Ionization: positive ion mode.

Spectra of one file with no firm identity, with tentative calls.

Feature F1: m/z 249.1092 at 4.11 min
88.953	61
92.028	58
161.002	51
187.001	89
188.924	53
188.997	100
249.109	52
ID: Composition C12H18NaO4+; not identified further. Another ion of the same compound would help confirm this. Some main peaks are unassigned, so the spectrum may be mixed.

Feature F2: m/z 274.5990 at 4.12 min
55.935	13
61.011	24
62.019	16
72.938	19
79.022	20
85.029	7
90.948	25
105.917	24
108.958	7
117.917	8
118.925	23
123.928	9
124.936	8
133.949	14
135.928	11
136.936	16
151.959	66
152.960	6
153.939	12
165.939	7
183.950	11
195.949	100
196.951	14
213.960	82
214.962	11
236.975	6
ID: Reads as inorganic or metal-containing ion. (p = 0.65)

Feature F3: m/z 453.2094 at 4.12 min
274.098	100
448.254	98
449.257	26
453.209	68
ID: Composition C21H34NaO9+; not identified further. Another ion of the same compound would help confirm this. Some main peaks are unassigned, so the spectrum may be mixed.

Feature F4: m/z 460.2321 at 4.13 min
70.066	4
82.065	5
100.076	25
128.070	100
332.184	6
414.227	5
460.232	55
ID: Best ion formula, uncertain: C25H34NO7+. (p = 0.54).
Peaks:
- 70.066: C4H8N+
- 82.065: C5H8N+
- 100.076: C5H10NO+
- 128.070: C6H10NO2+
- 414.227: C24H32NO5+
- 460.232: C25H34NO7+ precursor

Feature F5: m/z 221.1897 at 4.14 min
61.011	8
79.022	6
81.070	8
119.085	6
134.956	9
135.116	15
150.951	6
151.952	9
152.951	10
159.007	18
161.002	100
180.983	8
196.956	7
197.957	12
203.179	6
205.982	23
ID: C15H25O+; most likely C15H24O as [M+H]+. No structure assigned. Some main peaks are unassigned, so the spectrum may be mixed.

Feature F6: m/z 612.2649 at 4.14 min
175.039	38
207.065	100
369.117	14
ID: C29H42NO13+; most likely C29H38O13 as [M+NH4]+. No structure assigned. (p = 0.99).
Peaks:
- 175.039: C10H7O3+
- 207.065: C11H11O4+
- 369.117: C17H21O9+
Structure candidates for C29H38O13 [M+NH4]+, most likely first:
- COc1cc(C=CC(=O)OCC2OC(OCCC=CCC3C(=O)CCC3CC(=O)O)C(O)C(O)C2O)cc(OC)c1O (in silico) (0.15)
- none of these (0.85)

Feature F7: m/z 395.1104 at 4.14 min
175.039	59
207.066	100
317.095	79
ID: Best ion formula, uncertain: C20H20NaO7+. (p = 0.69).
Peaks:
- 175.039: C10H7O3+
- 207.066: C11H11O4+

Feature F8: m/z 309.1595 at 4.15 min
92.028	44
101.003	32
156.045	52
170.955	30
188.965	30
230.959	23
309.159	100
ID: Best ion formula, uncertain: C19H21N2O2+. Some main peaks are unassigned, so the spectrum may be mixed.

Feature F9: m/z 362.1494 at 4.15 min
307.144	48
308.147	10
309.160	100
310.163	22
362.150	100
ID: Best ion formula, uncertain: C21H20N3O3+. A better scan would help confirm this.

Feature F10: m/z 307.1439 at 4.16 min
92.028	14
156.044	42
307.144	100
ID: C19H19N2O2+; most likely C19H18N2O2 as [M+H]+. No structure assigned. (p = 0.77).
Peaks:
- 156.044: C10H6NO+
- 307.144: C19H19N2O2+ precursor

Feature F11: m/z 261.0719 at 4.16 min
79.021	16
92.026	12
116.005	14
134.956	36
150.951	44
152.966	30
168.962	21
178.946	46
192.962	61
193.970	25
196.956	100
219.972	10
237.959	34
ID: Likely iron adduct ion: FeC9H21N2OS+. (p = 0.52)

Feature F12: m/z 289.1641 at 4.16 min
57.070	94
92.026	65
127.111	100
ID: Best ion formula, uncertain: C14H25O6+. (p = 0.62).
Peaks:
- 57.070: C4H9+
- 92.026: C6H4O+•
- 127.111: C8H15O+

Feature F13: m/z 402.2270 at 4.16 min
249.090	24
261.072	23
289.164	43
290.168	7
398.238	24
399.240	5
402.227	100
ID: Composition C23H32NO5+; not identified further. A better scan would help confirm this. Some main peaks are unassigned, so the spectrum may be mixed.

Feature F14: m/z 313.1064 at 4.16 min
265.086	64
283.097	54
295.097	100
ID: C18H17O5+; most likely C18H16O5 as [M+H]+. No structure assigned. (p = 0.82).
Peaks:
- 265.086: C17H13O3+
- 283.097: C17H15O4+
- 295.097: C18H15O4+

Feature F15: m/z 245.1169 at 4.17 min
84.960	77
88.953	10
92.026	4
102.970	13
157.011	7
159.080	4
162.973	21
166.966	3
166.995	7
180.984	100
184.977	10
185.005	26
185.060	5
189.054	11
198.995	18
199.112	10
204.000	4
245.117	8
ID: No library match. No formula scored well. Precursor loses CH2O2 to 199.112, C4H8 to 189.054.

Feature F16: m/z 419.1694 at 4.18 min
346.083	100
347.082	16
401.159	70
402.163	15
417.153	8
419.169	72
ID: Best ion formula, uncertain: C22H27O8+. A better scan would help confirm this.

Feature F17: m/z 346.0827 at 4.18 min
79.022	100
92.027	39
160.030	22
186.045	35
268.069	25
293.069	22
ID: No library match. Ranked ion formulas (unconfirmed): C14H15F3N3O2S+ (100% of fragment height). The first would be C14H14F3N3O2S as [M+H]+. Assuming C14H15F3N3O2S+: assigned ions: 268.069 C12H9F3N3O+, 186.045 C10H5FN3+, 79.022 C2H7OS+.

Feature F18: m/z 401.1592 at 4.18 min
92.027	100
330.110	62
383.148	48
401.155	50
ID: Best ion formula, uncertain: C22H25O7+. (p = 0.68).
Peaks:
- 330.110: C18H18O6+•
- 383.148: C22H23O6+
- 401.155: C22H25O7+ precursor

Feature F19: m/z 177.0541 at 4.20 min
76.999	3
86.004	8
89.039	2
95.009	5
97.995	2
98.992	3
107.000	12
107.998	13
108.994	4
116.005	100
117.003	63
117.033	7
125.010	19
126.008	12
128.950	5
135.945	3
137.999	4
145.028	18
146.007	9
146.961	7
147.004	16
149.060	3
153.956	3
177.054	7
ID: Composition C10H9O3+; not identified further. Possibly formed in the source. Some main peaks are unassigned, so the spectrum may be mixed.
